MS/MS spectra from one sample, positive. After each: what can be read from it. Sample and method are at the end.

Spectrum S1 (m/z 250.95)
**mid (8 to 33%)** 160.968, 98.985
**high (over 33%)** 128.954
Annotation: Likely inorganic or metal-containing ion. (p = 0.80). Elutes at 1041 s.

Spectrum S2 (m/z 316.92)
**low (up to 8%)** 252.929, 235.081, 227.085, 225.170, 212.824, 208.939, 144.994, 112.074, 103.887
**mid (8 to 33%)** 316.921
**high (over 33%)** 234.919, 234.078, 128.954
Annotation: Likely inorganic or metal-containing ion. (p = 0.80). Elutes at 1042 s.

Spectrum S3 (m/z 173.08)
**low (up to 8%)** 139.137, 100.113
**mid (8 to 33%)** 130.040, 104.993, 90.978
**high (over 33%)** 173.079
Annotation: Formula: undetermined. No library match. Elutes at 1042 s.

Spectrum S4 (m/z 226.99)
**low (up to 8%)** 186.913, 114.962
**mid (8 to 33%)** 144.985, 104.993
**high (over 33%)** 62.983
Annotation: Likely inorganic or metal-containing ion. (p = 0.80). Elutes at 1047 s.

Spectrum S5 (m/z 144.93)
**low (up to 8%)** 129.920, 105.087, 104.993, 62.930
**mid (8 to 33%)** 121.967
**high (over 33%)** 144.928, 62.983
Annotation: Likely inorganic or metal-containing ion. A better scan would help confirm this. (p = 0.78). Elutes at 1048 s.

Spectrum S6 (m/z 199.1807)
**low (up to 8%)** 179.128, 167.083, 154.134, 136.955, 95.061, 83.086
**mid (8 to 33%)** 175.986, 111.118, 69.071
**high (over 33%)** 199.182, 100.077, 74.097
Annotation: Fragments with one fitting formula: 111.118 C8H15+, 100.077 C5H10NO+, 69.071 C5H9+. Formula: undetermined. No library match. Elutes at 1057 s.

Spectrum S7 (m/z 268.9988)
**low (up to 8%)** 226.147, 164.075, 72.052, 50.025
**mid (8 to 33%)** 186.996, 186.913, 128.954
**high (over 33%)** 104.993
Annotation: Reads as salt cluster ion (C6H9O6Na4+). (p = 0.97). Elutes at 1057 s.

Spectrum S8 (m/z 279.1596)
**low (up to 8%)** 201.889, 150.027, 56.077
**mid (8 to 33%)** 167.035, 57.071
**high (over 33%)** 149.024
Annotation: Formula: undetermined. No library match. Elutes at 1057 s.

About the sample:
Species: Sphingomonas_sp
Mass spectrometer: Q Exactive
Study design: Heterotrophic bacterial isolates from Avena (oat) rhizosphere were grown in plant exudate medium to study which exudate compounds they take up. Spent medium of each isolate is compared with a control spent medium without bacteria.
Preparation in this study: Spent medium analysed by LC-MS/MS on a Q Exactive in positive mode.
Material: spent medium
Treatment: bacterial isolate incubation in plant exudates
Method: Q Exactive, positive mode, LC-MS/MS
Strain: URHD0057
Title: Avena isolates exudates uptake
Repository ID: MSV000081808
